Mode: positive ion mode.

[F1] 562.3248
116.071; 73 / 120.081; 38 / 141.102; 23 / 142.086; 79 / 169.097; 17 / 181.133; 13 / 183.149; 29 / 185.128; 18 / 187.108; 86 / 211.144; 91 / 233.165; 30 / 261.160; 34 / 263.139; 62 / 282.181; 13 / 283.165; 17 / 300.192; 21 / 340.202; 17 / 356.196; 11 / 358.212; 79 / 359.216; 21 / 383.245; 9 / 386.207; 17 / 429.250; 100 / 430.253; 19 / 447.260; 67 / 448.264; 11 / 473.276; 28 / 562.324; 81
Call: Best ion formula, uncertain: C28H44N5O7+. Estimated probability 0.62. It comes off at 213 s.
Fragment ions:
116.071 C5H10NO2+
120.081 C8H10N+
141.102 C7H13N2O+
142.086 C7H12NO2+
169.097 C8H13N2O2+
181.133 C10H17N2O+
183.149 C10H19N2O+
185.128 C9H17N2O2+
187.108 C8H15N2O3+
211.144 C11H19N2O2+
233.165 C14H21N2O+
261.160 C15H21N2O2+
263.139 C14H19N2O3+
282.181 C14H24N3O3+
283.165 C14H23N2O4+
300.192 C14H26N3O4+
340.202 C20H26N3O2+
356.196 C20H26N3O3+
358.212 C20H28N3O3+
386.207 C21H28N3O4+ (C7H16N2O3 lost)
429.250 C23H33N4O4+ (C5H11NO3 lost)
447.260 C23H35N4O5+ (C5H9NO2 lost)
473.276 C25H37N4O5+ (C3H7NO2 lost)
562.324 C28H44N5O7+ (precursor)

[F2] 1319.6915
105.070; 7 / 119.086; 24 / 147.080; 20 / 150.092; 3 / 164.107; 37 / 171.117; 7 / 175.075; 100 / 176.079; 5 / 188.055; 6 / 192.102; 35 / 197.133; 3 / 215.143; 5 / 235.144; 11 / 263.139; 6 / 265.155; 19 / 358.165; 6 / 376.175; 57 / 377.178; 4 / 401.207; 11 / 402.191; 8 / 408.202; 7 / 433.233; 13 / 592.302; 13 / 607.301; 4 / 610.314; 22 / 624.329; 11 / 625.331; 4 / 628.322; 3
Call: Fragments with one fitting formula: 171.117 C13H15+, 164.107 C10H14NO+, 119.086 C9H11+, 105.070 C8H9+. Formula: undetermined. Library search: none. It comes off at 228 s.

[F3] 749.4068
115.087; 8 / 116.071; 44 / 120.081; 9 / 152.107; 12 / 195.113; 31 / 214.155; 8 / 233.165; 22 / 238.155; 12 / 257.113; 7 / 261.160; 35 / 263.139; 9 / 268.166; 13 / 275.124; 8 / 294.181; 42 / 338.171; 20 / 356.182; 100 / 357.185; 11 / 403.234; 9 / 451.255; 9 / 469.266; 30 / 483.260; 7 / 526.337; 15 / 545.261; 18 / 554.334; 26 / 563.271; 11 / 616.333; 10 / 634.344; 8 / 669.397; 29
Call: Fragments with one fitting formula: 152.107 C9H14NO+, 120.081 C8H10N+, 116.071 C5H10NO2+, 115.087 C5H11N2O+. Formula: undetermined. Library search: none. It comes off at 222 s.

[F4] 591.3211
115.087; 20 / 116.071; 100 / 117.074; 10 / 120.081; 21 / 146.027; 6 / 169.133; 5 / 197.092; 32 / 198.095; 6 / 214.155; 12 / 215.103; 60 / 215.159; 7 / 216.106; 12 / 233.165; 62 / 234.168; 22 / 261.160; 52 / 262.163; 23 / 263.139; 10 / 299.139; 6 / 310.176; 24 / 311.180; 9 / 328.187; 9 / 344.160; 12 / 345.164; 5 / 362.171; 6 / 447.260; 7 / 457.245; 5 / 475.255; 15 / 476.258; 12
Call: Ion C29H44N5O8+, likely [M+H]+ of C29H43N5O8; structure open. What was isolated is the M+1 isotope of that ion. Estimated probability 0.93. It comes off at 223 s.

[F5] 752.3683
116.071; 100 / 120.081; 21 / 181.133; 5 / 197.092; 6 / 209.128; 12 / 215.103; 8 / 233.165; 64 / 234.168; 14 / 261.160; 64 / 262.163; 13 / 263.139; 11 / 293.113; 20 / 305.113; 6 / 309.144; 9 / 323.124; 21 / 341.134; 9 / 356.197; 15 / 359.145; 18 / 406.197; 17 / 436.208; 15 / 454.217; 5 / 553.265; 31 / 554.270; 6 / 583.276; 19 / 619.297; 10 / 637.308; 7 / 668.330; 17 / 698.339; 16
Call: Fragments with one fitting formula: 120.081 C8H10N+, 116.071 C5H10NO2+. Formula: undetermined. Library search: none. It comes off at 223 s.

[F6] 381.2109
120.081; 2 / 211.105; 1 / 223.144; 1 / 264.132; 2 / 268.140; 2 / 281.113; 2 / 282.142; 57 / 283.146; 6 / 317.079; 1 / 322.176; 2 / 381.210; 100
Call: Best ion formula, uncertain: C16H30N4NaO5+. Estimated probability 0.54. It comes off at 140 s.
Fragment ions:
282.142 C11H21N3NaO4+ (C5H9NO lost)
381.210 C16H30N4NaO5+ (precursor)

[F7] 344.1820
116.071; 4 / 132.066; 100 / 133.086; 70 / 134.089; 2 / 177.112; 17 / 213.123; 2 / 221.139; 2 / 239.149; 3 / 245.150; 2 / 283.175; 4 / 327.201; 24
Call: Best ion formula, uncertain: C15H26N3O6+. Estimated probability 0.55. It comes off at 116 s.
Fragment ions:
132.066 C5H10NO3+
133.086 C6H13O3+
177.112 C8H17O4+ (C7H9N3O2 lost)
Chance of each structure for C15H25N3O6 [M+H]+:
CC(=O)NCC(=O)NC(CC(C)C)C(=O)N1CC(O)CC1C(=O)O (in silico): 0.11
other: 0.89

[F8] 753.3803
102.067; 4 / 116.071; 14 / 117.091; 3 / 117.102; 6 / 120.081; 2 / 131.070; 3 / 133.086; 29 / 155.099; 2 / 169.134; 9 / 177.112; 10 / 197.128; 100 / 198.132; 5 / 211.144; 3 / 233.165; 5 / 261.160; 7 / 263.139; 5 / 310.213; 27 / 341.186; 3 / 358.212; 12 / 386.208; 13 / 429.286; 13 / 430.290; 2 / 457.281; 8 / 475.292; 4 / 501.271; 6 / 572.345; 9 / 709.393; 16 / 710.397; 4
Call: Losses from the precursor: CO2 to 709.393. Fragments with one fitting formula: 169.134 C9H17N2O+, 133.086 C6H13O3+, 117.102 C5H13N2O+, 116.071 C5H10NO2+. Formula: undetermined. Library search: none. It comes off at 250 s.

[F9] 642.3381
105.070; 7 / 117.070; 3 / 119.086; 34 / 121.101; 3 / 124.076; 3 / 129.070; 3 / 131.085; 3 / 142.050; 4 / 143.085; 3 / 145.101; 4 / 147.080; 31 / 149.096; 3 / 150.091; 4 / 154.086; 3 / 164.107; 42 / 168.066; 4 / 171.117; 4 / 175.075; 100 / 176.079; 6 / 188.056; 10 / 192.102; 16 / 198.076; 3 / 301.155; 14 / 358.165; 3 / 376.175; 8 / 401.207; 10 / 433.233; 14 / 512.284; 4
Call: Fragments with one fitting formula: 164.107 C10H14NO+, 119.086 C9H11+, 105.070 C8H9+. Ranked ion formulas (unconfirmed): C34H48N3O9+, score 0.13. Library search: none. It comes off at 207 s.

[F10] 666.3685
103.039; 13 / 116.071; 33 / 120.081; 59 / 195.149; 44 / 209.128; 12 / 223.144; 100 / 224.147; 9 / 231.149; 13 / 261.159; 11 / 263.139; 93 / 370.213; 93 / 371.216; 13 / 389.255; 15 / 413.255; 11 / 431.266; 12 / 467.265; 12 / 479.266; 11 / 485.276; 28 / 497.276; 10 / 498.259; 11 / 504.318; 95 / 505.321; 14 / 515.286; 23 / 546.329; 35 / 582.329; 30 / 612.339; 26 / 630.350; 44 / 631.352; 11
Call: Fragments with one fitting formula: 120.081 C8H10N+, 116.071 C5H10NO2+, 103.039 C4H7O3+. Formula: undetermined. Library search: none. It comes off at 200 s.

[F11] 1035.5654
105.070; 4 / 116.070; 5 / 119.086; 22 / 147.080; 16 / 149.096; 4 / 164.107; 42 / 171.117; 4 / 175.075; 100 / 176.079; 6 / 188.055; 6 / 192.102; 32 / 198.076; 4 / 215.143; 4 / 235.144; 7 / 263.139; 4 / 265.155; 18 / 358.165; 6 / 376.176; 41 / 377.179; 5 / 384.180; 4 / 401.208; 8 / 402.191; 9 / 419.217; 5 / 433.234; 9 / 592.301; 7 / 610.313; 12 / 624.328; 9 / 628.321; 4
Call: Fragments with one fitting formula: 164.107 C10H14NO+, 119.086 C9H11+, 116.070 C5H10NO2+. Formula: undetermined. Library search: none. It comes off at 228 s.

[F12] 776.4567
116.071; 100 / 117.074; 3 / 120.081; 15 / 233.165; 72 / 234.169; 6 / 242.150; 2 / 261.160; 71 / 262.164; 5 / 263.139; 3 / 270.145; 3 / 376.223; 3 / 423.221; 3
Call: Fragments with one fitting formula: 120.081 C8H10N+, 116.071 C5H10NO2+. Formula: undetermined. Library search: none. It comes off at 220 s.

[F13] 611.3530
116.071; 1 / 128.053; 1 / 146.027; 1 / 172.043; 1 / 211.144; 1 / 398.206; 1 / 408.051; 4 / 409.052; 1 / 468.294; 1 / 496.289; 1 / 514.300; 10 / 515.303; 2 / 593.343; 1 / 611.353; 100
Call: [M+Na]+ of C30H48N6O6; a weak lead is CC(C)CC(NC(=O)C(CCCN)NC(=O)C(N)C(C)C)C(=O)NC(Cc1ccccc1)C(=O)N1CCCC1C(=O)O or something close to it. This ion alone may not settle the call. Estimated probability 0.51. It comes off at 213 s.
Fragment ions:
116.071 C5H10NO2+
211.144 C11H19N2O2+
398.206 C20H29N3NaO4+
468.294 C24H39N5NaO3+ (C6H9NO3 lost)
496.289 C25H39N5NaO4+ (C5H9NO2 lost)
514.300 C25H41N5NaO5+ (C5H7NO lost)
593.343 C30H46N6NaO5+ (H2O lost)
611.353 C30H48N6NaO6+ (precursor)

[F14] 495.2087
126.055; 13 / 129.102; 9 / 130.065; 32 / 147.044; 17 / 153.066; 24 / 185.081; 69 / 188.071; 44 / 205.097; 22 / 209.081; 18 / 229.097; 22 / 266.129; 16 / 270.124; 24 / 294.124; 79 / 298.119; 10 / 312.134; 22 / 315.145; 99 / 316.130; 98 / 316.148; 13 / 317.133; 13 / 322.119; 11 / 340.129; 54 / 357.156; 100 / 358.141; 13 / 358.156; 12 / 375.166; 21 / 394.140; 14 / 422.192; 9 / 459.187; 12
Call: Ion C22H31N4O9+, likely [M+H]+ of C22H30N4O9; structure open. This scan alone may not settle the call. Estimated probability 0.92. It comes off at 121 s.
Fragment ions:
126.055 C6H8NO2+
129.102 C6H13N2O+
130.065 C9H8N+
147.044 C9H7O2+
153.066 C7H9N2O2+
185.081 C9H13O4+
188.071 C11H10NO2+
205.097 C11H13N2O2+
209.081 C11H13O4+
229.097 C13H13N2O2+
266.129 C16H16N3O+
270.124 C15H16N3O2+
298.119 C16H16N3O3+ (C6H15NO6 lost)
312.134 C17H18N3O3+ (C5H13NO6 lost)
315.145 C16H19N4O3+ (C6H12O6 lost)
316.130 C16H18N3O4+ (C6H13NO5 lost)
322.119 C20H18O4+•
394.140 C21H20N3O5+ (CH11NO4 lost)
422.192 C20H28N3O7+ (C2H3NO2 lost)
459.187 C22H27N4O7+ (2 H2O lost)
Chance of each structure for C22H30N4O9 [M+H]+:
CC(C)C(N)C(=O)NC(CC(=O)O)C(=O)NC(CC(=O)O)C(=O)NC(Cc1ccccc1)C(=O)O (in silico): 0.15
other: 0.85

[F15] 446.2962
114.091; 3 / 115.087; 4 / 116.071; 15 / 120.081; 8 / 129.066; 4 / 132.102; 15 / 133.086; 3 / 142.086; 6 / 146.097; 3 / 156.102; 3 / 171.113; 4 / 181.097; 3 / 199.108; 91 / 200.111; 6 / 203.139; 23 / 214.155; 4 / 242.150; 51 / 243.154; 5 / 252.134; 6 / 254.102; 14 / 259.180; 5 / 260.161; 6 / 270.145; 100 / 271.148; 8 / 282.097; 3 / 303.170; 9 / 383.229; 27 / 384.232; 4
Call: Fragments with one fitting formula: 142.086 C7H12NO2+, 132.102 C6H14NO2+, 120.081 C8H10N+, 116.071 C5H10NO2+. Formula: undetermined. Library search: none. It comes off at 219 s.

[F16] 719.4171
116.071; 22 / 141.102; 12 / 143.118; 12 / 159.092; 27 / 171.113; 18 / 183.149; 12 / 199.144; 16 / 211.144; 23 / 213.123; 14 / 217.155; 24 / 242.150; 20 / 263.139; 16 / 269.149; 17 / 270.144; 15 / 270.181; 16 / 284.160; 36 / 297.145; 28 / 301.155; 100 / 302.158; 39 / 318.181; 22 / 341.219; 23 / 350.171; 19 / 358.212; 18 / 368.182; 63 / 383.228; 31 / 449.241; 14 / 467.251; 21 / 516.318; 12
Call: Fragments with one fitting formula: 171.113 C8H15N2O2+, 159.092 C10H11N2+, 143.118 C7H15N2O+, 141.102 C7H13N2O+, 116.071 C5H10NO2+. Formula: undetermined. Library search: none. It comes off at 218 s.

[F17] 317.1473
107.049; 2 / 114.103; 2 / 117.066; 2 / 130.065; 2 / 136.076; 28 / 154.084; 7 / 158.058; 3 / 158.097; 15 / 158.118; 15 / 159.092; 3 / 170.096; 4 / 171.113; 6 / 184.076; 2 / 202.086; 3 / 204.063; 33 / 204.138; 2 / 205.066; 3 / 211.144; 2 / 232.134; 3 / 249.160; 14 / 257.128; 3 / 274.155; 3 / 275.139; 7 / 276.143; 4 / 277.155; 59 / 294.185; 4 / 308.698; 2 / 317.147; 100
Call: Best ion formula, uncertain: C15H22N2NaO4+. Estimated probability 0.78. It comes off at 135 s.
Fragment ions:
136.076 C8H10NO+ (C7H12NNaO3 lost)
154.084 C6H13NNaO2+ (C9H9NO2 lost)
158.058 C8H9NNaO+ (C7H13NO3 lost)
158.097 C11H12N+ (C4H10NNaO4 lost)
158.118 C8H16NO2+ (C7H6NNaO2 lost)
159.092 C10H11N2+ (C5H11NaO4 lost)
170.096 C12H12N+ (C3H10NNaO4 lost)
171.113 C8H15N2O2+ (C7H7NaO2 lost)
202.086 C12H12NO2+ (C3H10NNaO2 lost)
204.063 C9H11NNaO3+ (C6H11NO lost)
232.134 C14H18NO2+ (CH4NNaO2 lost)
249.160 C14H21N2O2+ (CHNaO2 lost)
257.128 C15H17N2O2+ (H5NaO2 lost)
275.139 C15H19N2O3+ (H3NaO lost)
277.155 C15H21N2O3+ (HNaO lost)
317.147 C15H22N2NaO4+ (precursor)

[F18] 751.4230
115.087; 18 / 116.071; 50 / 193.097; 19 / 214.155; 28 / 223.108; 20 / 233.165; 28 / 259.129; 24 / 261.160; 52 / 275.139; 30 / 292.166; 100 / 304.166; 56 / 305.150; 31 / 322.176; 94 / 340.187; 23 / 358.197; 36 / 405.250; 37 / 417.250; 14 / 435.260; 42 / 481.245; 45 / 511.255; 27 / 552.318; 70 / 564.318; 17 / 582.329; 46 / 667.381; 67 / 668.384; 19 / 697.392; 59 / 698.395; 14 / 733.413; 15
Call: Losses from the precursor: H2O to 733.413, 3 H2O to 697.392. Fragments with one fitting formula: 116.071 C5H10NO2+, 115.087 C5H11N2O+. Formula: undetermined. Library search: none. It comes off at 215 s.

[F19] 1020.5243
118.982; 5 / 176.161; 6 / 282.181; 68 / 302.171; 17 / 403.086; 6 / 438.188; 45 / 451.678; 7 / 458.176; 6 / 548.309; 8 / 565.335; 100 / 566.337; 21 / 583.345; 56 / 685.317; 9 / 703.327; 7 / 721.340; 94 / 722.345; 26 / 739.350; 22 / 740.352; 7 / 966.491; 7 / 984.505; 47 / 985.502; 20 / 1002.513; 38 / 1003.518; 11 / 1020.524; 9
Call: Losses from the precursor: H2O to 1002.513, 2 H2O to 984.505. Formula: undetermined. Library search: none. It comes off at 64 s.

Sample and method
Sample origin: Brevibacillus sp. BC25
Acquired on: Q Exactive
Run details: extract: methanol-water (1:1); method: C18 reverse phase, positive mode, Q Exactive; medium: R2A; strain: Brevibacillus sp. BC25; material: culture supernatant
Project: Populus trees 153 microbial isolates
